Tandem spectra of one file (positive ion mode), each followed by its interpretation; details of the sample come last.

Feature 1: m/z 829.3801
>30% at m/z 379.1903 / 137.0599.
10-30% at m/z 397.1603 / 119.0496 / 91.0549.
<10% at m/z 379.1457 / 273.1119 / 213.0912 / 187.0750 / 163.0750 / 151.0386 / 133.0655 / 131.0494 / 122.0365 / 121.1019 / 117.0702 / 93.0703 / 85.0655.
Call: Fragments with one fitting formula: 137.0599 C8H9O2+, 117.0702 C9H9+, 93.0703 C7H9+, 91.0549 C7H7+. Often a marker: 91.0549 (benzyl or tropylium); isomers are possible. Energy setting: 27.5.

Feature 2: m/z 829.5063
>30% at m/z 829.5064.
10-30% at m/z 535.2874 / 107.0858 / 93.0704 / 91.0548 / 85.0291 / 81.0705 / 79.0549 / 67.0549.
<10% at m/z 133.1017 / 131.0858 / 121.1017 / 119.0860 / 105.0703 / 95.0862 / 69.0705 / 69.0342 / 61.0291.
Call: Fragments with one fitting formula: 133.1017 C10H13+, 131.0858 C10H11+, 121.1017 C9H13+, 119.0860 C9H11+, 107.0858 C8H11+, 105.0703 C8H9+, 93.0704 C7H9+, 91.0548 C7H7+, 81.0705 C6H9+, 79.0549 C6H7+. Often a marker: 91.0548 (benzyl or tropylium); isomers are possible. Energy setting: 27.5.

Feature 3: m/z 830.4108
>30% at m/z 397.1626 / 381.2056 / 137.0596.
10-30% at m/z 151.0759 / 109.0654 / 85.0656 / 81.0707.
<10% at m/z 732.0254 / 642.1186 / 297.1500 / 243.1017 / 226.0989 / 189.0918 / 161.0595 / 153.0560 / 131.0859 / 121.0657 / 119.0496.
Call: Fragments with one fitting formula: 151.0759 C9H11O2+, 109.0654 C7H9O+. Energy setting: 27.5.

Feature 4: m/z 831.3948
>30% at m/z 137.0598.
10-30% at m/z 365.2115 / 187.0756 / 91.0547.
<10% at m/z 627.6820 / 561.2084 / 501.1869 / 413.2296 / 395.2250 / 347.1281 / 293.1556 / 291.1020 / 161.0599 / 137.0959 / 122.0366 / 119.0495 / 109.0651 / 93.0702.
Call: Ion formula probably C47H59O13+. Energy setting: 27.5.
Fragment ions: 91.0547 C7H7+; 93.0702 C7H9+; 109.0651 C7H9O+; 119.0495 C8H7O+; 137.0598 C8H9O2+; 137.0959 C9H13O+; 161.0599 C10H9O2+; 187.0756 C12H11O2+; 291.1020 C19H15O3+; 347.1281 C22H19O4+; 365.2115 C24H29O3+

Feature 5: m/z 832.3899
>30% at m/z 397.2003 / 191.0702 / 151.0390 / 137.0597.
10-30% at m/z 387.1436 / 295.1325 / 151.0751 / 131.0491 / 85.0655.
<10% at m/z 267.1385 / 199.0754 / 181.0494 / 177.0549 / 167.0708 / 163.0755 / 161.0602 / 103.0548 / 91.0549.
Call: Fragments with one fitting formula: 167.0708 C9H11O3+, 103.0548 C8H7+. Energy setting: 27.5.

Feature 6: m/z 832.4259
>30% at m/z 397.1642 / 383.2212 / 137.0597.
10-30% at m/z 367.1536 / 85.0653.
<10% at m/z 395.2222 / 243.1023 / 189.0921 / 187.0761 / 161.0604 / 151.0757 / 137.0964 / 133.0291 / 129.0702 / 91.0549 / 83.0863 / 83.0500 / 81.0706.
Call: Fragments with one fitting formula: 151.0757 C9H11O2+, 137.0964 C9H13O+, 129.0702 C10H9+, 85.0653 C5H9O+. Energy setting: 27.5.

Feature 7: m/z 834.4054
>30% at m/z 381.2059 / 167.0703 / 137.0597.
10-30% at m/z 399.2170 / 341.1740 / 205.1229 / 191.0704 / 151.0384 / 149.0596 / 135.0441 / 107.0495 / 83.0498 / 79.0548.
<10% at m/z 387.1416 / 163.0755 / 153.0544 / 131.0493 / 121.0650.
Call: Fragments with one fitting formula: 153.0544 C8H9O3+, 121.0650 C8H9O+, 107.0495 C7H7O+, 83.0498 C5H7O+, 79.0548 C6H7+. Energy setting: 27.5.

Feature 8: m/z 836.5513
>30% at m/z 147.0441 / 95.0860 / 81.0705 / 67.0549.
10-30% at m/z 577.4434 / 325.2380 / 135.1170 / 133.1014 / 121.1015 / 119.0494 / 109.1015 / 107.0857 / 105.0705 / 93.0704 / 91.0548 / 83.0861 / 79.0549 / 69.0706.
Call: Fragments with one fitting formula: 135.1170 C10H15+, 133.1014 C10H13+, 121.1015 C9H13+, 109.1015 C8H13+, 107.0857 C8H11+, 105.0705 C8H9+, 95.0860 C7H11+, 93.0704 C7H9+, 91.0548 C7H7+, 83.0861 C6H11+, 81.0705 C6H9+. Often a marker: 91.0548 (benzyl or tropylium); isomers are possible. Energy setting: 27.5.

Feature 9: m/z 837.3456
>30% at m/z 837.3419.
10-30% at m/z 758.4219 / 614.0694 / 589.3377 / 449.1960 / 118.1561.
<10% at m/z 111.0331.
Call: Ion formula probably C46H54NaO13+. Energy setting: 27.5.

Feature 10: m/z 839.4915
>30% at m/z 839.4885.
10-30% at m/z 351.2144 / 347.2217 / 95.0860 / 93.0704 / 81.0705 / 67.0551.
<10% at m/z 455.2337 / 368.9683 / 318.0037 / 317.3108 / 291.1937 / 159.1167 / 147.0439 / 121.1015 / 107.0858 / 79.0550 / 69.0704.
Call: Ion formula probably C46H72NaO12+. Energy setting: 27.5.
Fragment ions: 67.0551 C5H7+; 69.0704 C5H9+; 79.0550 C6H7+; 81.0705 C6H9+; 93.0704 C7H9+; 95.0860 C7H11+; 107.0858 C8H11+; 121.1015 C9H13+; 147.0439 C9H7O2+; 159.1167 C12H15+; 291.1937 C16H28NaO3+; 347.2217 C21H31O4+; 351.2144 C18H32NaO5+; 839.4885 C46H72NaO12+ (precursor)

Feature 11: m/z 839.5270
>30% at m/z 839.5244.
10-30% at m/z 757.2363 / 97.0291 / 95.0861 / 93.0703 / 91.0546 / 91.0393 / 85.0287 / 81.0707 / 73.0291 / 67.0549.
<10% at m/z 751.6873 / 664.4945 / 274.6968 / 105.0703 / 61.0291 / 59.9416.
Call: Fragments with one fitting formula: 105.0703 C8H9+, 95.0861 C7H11+, 93.0703 C7H9+, 91.0546 C7H7+, 91.0393 C3H7O3+, 85.0287 C4H5O2+. Often a marker: 91.0546 (benzyl or tropylium); isomers are possible. Energy setting: 27.5.

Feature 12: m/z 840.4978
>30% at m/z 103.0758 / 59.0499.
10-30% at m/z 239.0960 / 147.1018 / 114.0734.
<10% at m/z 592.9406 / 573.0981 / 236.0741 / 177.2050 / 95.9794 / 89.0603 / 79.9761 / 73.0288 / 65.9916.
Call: Fragments with one fitting formula: 147.1018 C7H15O3+, 103.0758 C5H11O2+, 89.0603 C4H9O2+, 73.0288 C3H5O2+. Energy setting: 27.5.

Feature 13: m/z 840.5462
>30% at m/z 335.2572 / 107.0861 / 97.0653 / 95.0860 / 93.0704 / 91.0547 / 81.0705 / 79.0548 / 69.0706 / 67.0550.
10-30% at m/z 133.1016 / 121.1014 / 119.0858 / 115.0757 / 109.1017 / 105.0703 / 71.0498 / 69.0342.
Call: Fragments with one fitting formula: 133.1016 C10H13+, 121.1014 C9H13+, 119.0858 C9H11+, 115.0757 C6H11O2+, 109.1017 C8H13+, 107.0861 C8H11+, 105.0703 C8H9+, 97.0653 C6H9O+, 95.0860 C7H11+, 93.0704 C7H9+, 91.0547 C7H7+, 81.0705 C6H9+, 79.0548 C6H7+. Often a marker: 91.0547 (benzyl or tropylium); isomers are possible. Energy setting: 27.5.

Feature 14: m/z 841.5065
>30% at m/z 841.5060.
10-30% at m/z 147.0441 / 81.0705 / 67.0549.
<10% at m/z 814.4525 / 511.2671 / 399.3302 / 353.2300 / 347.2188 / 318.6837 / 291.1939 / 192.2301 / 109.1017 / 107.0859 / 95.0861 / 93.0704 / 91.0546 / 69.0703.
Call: Ion formula probably C46H74NaO12+. Energy setting: 27.5.
Fragment ions: 67.0549 C5H7+; 69.0703 C5H9+; 81.0705 C6H9+; 91.0546 C7H7+; 93.0704 C7H9+; 95.0861 C7H11+; 107.0859 C8H11+; 109.1017 C8H13+; 147.0441 C9H7O2+; 291.1939 C16H28NaO3+; 347.2188 C19H32NaO4+; 353.2300 C18H34NaO5+; 511.2671 C28H40NaO7+; 841.5060 C46H74NaO12+ (precursor)

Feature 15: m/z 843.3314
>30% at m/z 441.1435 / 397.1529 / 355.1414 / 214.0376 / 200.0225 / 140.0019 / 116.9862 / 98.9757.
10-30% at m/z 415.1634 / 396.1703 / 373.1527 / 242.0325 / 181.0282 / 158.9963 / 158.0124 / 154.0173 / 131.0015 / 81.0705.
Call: Fragments with one fitting formula: 81.0705 C6H9+. Energy setting: 27.5.

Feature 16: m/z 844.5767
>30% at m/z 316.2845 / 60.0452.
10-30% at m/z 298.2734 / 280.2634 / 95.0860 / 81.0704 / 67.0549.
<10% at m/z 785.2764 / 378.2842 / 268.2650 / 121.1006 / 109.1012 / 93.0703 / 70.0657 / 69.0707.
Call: Fragments with one fitting formula: 95.0860 C7H11+, 93.0703 C7H9+, 81.0704 C6H9+, 70.0657 C4H8N+. Energy setting: 27.5.

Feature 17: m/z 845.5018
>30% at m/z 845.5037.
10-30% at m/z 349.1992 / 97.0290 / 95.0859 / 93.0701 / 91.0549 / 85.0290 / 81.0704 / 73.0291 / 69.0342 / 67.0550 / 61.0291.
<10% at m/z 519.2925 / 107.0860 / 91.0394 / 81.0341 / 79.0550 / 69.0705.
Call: Fragments with one fitting formula: 107.0860 C8H11+, 97.0290 C5H5O2+, 95.0859 C7H11+, 93.0701 C7H9+, 91.0394 C3H7O3+, 85.0290 C4H5O2+, 81.0704 C6H9+, 81.0341 C5H5O+. Energy setting: 27.5.

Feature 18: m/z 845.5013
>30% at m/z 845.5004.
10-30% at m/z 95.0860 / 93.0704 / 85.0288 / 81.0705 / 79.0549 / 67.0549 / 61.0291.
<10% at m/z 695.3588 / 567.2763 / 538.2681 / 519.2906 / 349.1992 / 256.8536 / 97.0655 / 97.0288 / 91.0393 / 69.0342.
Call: Fragments with one fitting formula: 97.0288 C5H5O2+, 95.0860 C7H11+, 93.0704 C7H9+, 91.0393 C3H7O3+, 85.0288 C4H5O2+, 81.0705 C6H9+. Energy setting: 27.5.

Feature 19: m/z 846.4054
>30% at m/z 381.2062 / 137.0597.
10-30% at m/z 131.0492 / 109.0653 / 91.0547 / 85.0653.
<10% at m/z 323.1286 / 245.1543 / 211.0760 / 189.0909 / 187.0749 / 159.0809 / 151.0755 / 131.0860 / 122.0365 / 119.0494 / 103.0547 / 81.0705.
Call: Fragments with one fitting formula: 151.0755 C9H11O2+, 131.0860 C10H11+, 109.0653 C7H9O+, 103.0547 C8H7+, 91.0547 C7H7+, 85.0653 C5H9O+, 81.0705 C6H9+. Energy setting: 27.5.

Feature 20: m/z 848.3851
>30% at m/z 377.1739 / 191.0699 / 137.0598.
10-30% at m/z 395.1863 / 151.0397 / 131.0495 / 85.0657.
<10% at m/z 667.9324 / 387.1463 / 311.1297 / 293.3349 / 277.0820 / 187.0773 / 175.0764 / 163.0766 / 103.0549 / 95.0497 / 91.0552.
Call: Ion C46H58NO14+, likely [M+NH4]+ of C46H54O14; structure open. Energy setting: 27.5.
Fragment ions: 85.0657 C5H9O+; 91.0552 C7H7+; 95.0497 C6H7O+; 103.0549 C8H7+; 131.0495 C9H7O+; 137.0598 C8H9O2+; 151.0397 C8H7O3+; 175.0764 C11H11O2+; 191.0699 C11H11O3+; 377.1739 C24H25O4+; 395.1863 C24H27O5+

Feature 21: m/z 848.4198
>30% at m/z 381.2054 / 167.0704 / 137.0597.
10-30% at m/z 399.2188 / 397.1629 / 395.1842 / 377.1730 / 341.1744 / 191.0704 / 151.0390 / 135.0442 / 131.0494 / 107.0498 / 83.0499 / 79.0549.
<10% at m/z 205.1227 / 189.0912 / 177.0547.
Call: Fragments with one fitting formula: 107.0498 C7H7O+, 79.0549 C6H7+. Energy setting: 27.5.

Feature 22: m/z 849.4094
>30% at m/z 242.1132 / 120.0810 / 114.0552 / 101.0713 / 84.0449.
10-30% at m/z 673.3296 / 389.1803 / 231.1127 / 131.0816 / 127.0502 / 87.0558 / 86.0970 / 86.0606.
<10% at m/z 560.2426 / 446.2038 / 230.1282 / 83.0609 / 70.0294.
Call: Fragments with one fitting formula: 131.0816 C5H11N2O2+, 127.0502 C5H7N2O2+, 120.0810 C8H10N+, 114.0552 C5H8NO2+, 101.0713 C4H9N2O+, 87.0558 C3H7N2O+, 86.0970 C5H12N+, 86.0606 C4H8NO+, 84.0449 C4H6NO+, 83.0609 C4H7N2+. Often a marker: 120.0810 (phenylalanine immonium), 86.0970 (leucine or isoleucine immonium), 84.0449 (glutamate or glutamine fragment); isomers are possible. Energy setting: 27.5.

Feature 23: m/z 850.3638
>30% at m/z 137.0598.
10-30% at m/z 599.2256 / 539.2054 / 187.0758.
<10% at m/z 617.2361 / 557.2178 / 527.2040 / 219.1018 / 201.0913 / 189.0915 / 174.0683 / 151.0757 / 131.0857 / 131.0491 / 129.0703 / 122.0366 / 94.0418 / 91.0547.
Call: Ion formula probably C45H56NO15+. Energy setting: 27.5.
Fragment ions: 91.0547 C7H7+; 129.0703 C10H9+; 131.0491 C9H7O+; 131.0857 C10H11+; 137.0598 C8H9O2+; 151.0757 C9H11O2+; 187.0758 C12H11O2+; 189.0915 C12H13O2+; 201.0913 C13H13O2+; 219.1018 C13H15O3+; 539.2054 C33H31O7+; 557.2178 C33H33O8+

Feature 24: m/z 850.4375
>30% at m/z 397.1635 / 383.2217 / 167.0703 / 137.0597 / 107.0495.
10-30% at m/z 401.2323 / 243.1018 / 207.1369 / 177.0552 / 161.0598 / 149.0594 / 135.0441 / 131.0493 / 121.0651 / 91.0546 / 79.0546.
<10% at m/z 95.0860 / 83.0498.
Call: Fragments with one fitting formula: 121.0651 C8H9O+, 107.0495 C7H7O+, 95.0860 C7H11+, 91.0546 C7H7+, 79.0546 C6H7+. Energy setting: 27.5.

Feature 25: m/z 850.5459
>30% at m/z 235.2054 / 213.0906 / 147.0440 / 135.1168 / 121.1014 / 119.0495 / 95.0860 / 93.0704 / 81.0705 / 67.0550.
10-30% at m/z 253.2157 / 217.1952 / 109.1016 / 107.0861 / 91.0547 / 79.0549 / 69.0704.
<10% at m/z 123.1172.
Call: Fragments with one fitting formula: 135.1168 C10H15+, 123.1172 C9H15+, 121.1014 C9H13+, 109.1016 C8H13+, 107.0861 C8H11+, 95.0860 C7H11+, 93.0704 C7H9+, 91.0547 C7H7+, 81.0705 C6H9+, 79.0549 C6H7+, 69.0704 C5H9+. Often a marker: 91.0547 (benzyl or tropylium); isomers are possible. Energy setting: 27.5.

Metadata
Species named by the depositors: Ginkgo biloba
Mass spectrometer: Q Exactive
Data set: Reference metabolome of Ginkgo biloba, several tissues, redundant spectra removed
